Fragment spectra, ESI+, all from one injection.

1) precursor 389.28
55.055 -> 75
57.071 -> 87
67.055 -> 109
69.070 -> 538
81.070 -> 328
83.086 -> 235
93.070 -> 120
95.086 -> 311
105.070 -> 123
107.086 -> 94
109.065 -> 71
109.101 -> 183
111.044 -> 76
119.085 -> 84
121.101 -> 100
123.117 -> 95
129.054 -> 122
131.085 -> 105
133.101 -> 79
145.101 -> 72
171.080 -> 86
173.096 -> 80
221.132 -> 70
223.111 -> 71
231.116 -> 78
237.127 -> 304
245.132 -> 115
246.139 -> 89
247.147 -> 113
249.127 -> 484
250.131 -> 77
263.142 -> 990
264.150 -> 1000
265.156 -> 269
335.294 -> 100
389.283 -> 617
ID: Small ions: 173.096 C12H13O+, 171.080 C12H11O+, 145.101 C11H13+, 133.101 C10H13+, 131.085 C10H11+, 129.054 C6H9O3+, 123.117 C9H15+, 119.085 C9H11+, 111.044 C6H7O2+, 109.101 C8H13+, 109.065 C7H9O+, 107.086 C8H11+, 105.070 C8H9+, 95.086 C7H11+, 93.070 C7H9+. Formula: undetermined. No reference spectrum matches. Elutes at 3687 s.

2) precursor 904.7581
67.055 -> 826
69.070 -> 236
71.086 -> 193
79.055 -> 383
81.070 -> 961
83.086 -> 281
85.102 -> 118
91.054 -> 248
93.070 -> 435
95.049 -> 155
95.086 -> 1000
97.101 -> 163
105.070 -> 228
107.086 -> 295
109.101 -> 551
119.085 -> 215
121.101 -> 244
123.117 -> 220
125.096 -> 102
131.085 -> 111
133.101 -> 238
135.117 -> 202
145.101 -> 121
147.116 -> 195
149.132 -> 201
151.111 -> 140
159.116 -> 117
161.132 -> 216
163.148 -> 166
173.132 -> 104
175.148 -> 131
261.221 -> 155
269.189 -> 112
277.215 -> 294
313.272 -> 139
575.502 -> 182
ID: Small ions: 173.132 C13H17+, 163.148 C12H19+, 161.132 C12H17+, 159.116 C12H15+, 151.111 C10H15O+, 149.132 C11H17+, 147.116 C11H15+, 145.101 C11H13+, 135.117 C10H15+, 133.101 C10H13+, 131.085 C10H11+, 125.096 C8H13O+, 123.117 C9H15+, 119.085 C9H11+, 109.101 C8H13+, 107.086 C8H11+, 105.070 C8H9+, 97.101 C7H13+, 95.086 C7H11+, 95.049 C6H7O+, 93.070 C7H9+, 91.054 C7H7+, 85.102 C6H13+. Commonly read as 91.054 (benzyl or tropylium), though other structures fit. Formula: undetermined. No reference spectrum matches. Elutes at 3693 s.

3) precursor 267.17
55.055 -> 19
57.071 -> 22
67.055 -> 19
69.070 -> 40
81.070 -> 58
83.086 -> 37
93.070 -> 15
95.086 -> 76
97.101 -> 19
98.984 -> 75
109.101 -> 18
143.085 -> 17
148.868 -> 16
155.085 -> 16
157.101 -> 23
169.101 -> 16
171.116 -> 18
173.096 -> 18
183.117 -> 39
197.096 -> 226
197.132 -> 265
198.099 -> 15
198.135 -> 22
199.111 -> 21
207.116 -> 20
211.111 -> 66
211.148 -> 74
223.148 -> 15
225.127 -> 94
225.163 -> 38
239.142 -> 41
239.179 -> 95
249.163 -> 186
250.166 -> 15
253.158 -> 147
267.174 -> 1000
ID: Small ions: 173.096 C12H13O+, 171.116 C13H15+, 157.101 C12H13+, 143.085 C11H11+, 109.101 C8H13+, 97.101 C7H13+, 95.086 C7H11+, 83.086 C6H11+, 81.070 C6H9+. Formula: undetermined. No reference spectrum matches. Elutes at 3690 s.

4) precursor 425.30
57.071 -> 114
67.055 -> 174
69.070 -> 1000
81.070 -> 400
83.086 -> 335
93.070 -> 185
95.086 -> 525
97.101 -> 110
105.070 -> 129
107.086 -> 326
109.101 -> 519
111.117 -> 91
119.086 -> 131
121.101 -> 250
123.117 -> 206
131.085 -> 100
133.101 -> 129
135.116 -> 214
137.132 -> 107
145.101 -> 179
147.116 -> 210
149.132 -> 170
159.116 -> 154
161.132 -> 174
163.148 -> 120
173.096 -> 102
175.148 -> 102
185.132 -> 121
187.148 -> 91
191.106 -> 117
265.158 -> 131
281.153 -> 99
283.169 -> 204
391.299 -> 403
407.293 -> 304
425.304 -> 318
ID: Small ions: 163.148 C12H19+, 161.132 C12H17+, 159.116 C12H15+, 149.132 C11H17+, 147.116 C11H15+, 145.101 C11H13+, 137.132 C10H17+, 135.116 C10H15+, 133.101 C10H13+, 131.085 C10H11+, 123.117 C9H15+, 119.086 C9H11+, 111.117 C8H15+, 109.101 C8H13+, 107.086 C8H11+, 105.070 C8H9+, 97.101 C7H13+, 95.086 C7H11+, 93.070 C7H9+, 83.086 C6H11+. Formula: undetermined. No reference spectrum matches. Elutes at 3688 s.

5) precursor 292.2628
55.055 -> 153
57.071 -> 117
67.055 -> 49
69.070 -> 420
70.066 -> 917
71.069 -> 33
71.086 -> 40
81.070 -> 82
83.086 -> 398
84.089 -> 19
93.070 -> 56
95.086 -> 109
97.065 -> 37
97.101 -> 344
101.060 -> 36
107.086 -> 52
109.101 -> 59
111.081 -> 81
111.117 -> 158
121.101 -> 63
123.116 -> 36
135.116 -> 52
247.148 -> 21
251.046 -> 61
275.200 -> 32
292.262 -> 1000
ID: Small ions: 135.116 C10H15+, 111.117 C8H15+, 111.081 C7H11O+, 109.101 C8H13+, 107.086 C8H11+, 97.101 C7H13+, 95.086 C7H11+, 93.070 C7H9+, 81.070 C6H9+. Formula: undetermined. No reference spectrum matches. Elutes at 3692 s.

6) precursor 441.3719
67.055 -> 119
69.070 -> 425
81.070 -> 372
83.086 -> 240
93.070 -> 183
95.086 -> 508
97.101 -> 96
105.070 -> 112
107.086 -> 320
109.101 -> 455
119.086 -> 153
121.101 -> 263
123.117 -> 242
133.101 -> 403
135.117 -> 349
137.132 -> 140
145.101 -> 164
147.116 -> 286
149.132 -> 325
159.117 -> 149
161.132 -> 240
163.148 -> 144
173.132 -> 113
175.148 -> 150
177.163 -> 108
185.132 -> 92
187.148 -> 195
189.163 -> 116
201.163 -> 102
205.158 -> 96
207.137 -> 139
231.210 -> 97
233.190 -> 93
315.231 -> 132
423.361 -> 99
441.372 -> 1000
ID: Small ions: 173.132 C13H17+, 163.148 C12H19+, 161.132 C12H17+, 159.117 C12H15+, 149.132 C11H17+, 147.116 C11H15+, 145.101 C11H13+, 137.132 C10H17+, 135.117 C10H15+, 133.101 C10H13+, 123.117 C9H15+, 119.086 C9H11+, 109.101 C8H13+, 107.086 C8H11+, 105.070 C8H9+, 97.101 C7H13+, 95.086 C7H11+, 93.070 C7H9+. Formula: undetermined. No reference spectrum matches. Elutes at 3693 s.

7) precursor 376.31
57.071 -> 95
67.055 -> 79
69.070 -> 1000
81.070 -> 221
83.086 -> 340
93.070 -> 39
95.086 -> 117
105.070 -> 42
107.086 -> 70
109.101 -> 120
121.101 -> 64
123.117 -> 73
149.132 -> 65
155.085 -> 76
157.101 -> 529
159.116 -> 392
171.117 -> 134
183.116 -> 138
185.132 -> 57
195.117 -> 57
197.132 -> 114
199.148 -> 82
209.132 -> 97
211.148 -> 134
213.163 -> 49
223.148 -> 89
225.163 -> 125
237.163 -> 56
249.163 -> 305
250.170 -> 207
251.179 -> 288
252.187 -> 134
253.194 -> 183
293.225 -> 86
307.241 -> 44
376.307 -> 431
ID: Ion formula probably C28H39+. What was isolated is the M+1 isotope of that ion. Confidence 0.55. Elutes at 3697 s.

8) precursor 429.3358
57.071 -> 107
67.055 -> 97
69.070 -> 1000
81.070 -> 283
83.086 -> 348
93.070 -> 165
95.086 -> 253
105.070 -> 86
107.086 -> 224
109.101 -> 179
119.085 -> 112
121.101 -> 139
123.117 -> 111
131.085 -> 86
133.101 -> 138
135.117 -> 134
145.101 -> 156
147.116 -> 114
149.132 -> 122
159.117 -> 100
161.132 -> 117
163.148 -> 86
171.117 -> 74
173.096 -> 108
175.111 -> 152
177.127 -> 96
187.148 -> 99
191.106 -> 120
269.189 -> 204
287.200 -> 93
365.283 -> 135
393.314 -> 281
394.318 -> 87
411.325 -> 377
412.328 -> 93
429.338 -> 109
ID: Small ions: 171.117 C13H15+, 163.148 C12H19+, 161.132 C12H17+, 159.117 C12H15+, 149.132 C11H17+, 147.116 C11H15+, 145.101 C11H13+, 135.117 C10H15+, 133.101 C10H13+, 131.085 C10H11+, 123.117 C9H15+, 119.085 C9H11+, 109.101 C8H13+, 107.086 C8H11+, 105.070 C8H9+, 95.086 C7H11+, 93.070 C7H9+. Formula: undetermined. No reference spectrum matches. Elutes at 3692 s.

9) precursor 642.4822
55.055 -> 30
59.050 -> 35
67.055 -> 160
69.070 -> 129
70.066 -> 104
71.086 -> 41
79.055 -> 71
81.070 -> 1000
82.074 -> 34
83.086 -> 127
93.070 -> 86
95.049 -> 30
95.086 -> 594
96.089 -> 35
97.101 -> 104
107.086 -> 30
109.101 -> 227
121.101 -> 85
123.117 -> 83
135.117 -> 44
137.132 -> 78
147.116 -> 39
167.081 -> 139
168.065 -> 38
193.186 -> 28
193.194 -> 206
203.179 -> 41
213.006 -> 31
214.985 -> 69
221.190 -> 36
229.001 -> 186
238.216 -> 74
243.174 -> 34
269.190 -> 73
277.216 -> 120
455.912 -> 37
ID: Small ions: 167.081 C8H11N2O2+, 137.132 C10H17+, 123.117 C9H15+, 109.101 C8H13+, 97.101 C7H13+, 95.086 C7H11+. Formula: undetermined. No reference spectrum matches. Elutes at 3690 s.

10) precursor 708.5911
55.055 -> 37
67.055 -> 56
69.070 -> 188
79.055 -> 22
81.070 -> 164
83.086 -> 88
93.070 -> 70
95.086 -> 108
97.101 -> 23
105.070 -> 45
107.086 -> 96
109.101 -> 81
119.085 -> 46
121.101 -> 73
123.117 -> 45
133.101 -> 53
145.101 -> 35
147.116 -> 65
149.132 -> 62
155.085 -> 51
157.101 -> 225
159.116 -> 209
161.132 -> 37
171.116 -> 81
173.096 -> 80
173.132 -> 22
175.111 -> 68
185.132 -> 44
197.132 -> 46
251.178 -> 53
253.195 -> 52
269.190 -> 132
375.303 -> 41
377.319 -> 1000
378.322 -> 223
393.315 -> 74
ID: Small ions: 159.116 C12H15+, 157.101 C12H13+, 155.085 C12H11+, 149.132 C11H17+, 147.116 C11H15+, 133.101 C10H13+, 109.101 C8H13+, 107.086 C8H11+, 95.086 C7H11+, 93.070 C7H9+, 83.086 C6H11+. Formula: undetermined. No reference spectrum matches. Elutes at 3697 s.

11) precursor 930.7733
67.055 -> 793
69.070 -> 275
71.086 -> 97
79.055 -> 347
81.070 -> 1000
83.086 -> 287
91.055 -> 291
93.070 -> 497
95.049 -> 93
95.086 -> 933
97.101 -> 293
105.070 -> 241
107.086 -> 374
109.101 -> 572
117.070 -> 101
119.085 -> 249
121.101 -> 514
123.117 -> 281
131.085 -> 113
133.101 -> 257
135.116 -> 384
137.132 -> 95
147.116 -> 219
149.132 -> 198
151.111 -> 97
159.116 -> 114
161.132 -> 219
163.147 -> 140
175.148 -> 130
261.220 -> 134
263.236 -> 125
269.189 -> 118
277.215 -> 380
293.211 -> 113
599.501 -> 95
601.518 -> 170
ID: Small ions: 163.147 C12H19+, 161.132 C12H17+, 159.116 C12H15+, 151.111 C10H15O+, 149.132 C11H17+, 147.116 C11H15+, 137.132 C10H17+, 135.116 C10H15+, 133.101 C10H13+, 131.085 C10H11+, 123.117 C9H15+, 119.085 C9H11+, 117.070 C9H9+, 109.101 C8H13+, 107.086 C8H11+, 105.070 C8H9+, 97.101 C7H13+, 95.086 C7H11+, 95.049 C6H7O+, 93.070 C7H9+, 91.055 C7H7+. Commonly read as 91.055 (benzyl or tropylium), though other structures fit. Formula: undetermined. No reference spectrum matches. Elutes at 3695 s.

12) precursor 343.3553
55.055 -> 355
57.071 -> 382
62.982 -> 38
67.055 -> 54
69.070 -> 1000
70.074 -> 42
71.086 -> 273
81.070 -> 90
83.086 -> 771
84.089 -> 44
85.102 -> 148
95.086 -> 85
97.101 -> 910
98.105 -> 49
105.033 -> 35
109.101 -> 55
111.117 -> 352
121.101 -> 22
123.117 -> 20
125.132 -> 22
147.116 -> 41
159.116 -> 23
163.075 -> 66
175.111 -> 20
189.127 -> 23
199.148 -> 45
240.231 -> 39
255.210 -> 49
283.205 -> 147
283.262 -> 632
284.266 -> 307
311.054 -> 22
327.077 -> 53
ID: Small ions: 111.117 C8H15+, 109.101 C8H13+, 97.101 C7H13+, 95.086 C7H11+. Formula: undetermined. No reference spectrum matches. Elutes at 3694 s.

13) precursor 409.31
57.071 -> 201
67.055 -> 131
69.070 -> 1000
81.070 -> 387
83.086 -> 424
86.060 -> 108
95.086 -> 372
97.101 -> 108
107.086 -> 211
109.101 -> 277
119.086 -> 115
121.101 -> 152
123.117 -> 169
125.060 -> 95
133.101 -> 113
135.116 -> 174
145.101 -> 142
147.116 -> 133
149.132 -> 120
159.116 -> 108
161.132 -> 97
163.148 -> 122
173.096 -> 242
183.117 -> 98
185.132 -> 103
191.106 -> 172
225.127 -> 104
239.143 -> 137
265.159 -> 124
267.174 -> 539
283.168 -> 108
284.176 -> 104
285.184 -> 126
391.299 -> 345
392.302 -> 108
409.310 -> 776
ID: Small ions: 163.148 C12H19+, 161.132 C12H17+, 159.116 C12H15+, 149.132 C11H17+, 147.116 C11H15+, 145.101 C11H13+, 135.116 C10H15+, 133.101 C10H13+, 125.060 C7H9O2+, 123.117 C9H15+, 119.086 C9H11+, 109.101 C8H13+, 107.086 C8H11+, 97.101 C7H13+, 95.086 C7H11+, 86.060 C4H8NO+. Formula: undetermined. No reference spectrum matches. Elutes at 3699 s.

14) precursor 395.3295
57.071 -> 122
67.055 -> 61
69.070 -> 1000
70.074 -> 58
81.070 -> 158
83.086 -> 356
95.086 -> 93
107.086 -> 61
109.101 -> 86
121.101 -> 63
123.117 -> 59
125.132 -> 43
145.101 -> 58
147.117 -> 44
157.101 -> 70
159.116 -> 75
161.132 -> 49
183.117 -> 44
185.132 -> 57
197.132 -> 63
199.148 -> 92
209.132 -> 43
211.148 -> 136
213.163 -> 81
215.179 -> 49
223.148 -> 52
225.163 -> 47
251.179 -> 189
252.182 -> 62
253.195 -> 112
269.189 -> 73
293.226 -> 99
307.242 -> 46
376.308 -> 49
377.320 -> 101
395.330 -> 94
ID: Small ions: 159.116 C12H15+, 157.101 C12H13+, 145.101 C11H13+, 123.117 C9H15+, 109.101 C8H13+, 107.086 C8H11+, 95.086 C7H11+. Formula: undetermined. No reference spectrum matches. Elutes at 3693 s.

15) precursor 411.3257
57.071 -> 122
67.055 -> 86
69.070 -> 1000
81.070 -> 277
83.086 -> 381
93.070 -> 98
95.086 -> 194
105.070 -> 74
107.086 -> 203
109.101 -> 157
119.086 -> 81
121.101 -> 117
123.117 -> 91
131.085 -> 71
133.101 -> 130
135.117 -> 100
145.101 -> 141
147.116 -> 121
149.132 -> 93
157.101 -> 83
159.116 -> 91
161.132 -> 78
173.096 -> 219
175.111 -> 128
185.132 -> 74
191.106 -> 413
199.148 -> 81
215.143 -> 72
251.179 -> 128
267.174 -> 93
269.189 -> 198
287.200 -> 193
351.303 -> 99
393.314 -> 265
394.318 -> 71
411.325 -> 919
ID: Small ions: 161.132 C12H17+, 159.116 C12H15+, 157.101 C12H13+, 149.132 C11H17+, 147.116 C11H15+, 145.101 C11H13+, 135.117 C10H15+, 133.101 C10H13+, 131.085 C10H11+, 123.117 C9H15+, 119.086 C9H11+, 109.101 C8H13+, 107.086 C8H11+, 105.070 C8H9+, 95.086 C7H11+, 93.070 C7H9+. Formula: undetermined. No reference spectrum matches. Elutes at 3696 s.

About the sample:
Organism: Aspergillus wentii
MS platform: Q Exactive
Study: FAC-MS A terreus
